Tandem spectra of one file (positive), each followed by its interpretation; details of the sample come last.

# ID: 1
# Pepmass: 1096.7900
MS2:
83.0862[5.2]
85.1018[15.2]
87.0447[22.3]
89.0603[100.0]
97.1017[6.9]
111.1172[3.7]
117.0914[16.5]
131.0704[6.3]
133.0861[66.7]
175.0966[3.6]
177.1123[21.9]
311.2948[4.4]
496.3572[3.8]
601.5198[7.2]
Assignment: Tentatively CCCCCCCCCCCCCCCCOCCOCCOCCOCCOCCOCCOCCOCCOCCOCCOCCOCCOCCOCCOCCOCCOCCOCCOCCO or a related isomer (C54H110O20, [M+NH4]+). Estimated probability 0.51. Retention time: 60.1 min.
Chance of each structure for C54H110O20 [M+NH4]+: CCCCCCCCCCCCCCCCOCCOCCOCCOCCOCCOCCOCCOCCOCCOCCOCCOCCOCCOCCOCCOCCOCCOCCOCCO, p=0.36 | something else, p=0.64

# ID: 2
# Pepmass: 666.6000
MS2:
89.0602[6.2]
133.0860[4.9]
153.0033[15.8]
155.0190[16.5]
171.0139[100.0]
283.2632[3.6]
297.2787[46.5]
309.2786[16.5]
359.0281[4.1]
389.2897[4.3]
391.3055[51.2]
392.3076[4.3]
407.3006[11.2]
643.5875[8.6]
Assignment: Tentative composition C41H80NO5+. The call may need more than this one scan. Some main peaks are unassigned, so the spectrum may be mixed. Retention time: 60.2 min.

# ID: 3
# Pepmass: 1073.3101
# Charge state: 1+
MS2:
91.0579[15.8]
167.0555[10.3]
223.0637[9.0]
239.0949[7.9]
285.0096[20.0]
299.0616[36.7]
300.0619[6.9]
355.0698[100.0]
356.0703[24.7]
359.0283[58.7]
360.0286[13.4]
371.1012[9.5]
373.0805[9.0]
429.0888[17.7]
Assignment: Reads as siloxane background ion. Estimated probability 0.95. Retention time: 60.2 min.

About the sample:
Species: Aspergillus nidulans
Instrument: Q Exactive
Preparation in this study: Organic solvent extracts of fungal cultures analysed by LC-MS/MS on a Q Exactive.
Sample metadata: genotype: rpdA knockdown; extract: organic solvent extract; strain: FGSC A4
Project: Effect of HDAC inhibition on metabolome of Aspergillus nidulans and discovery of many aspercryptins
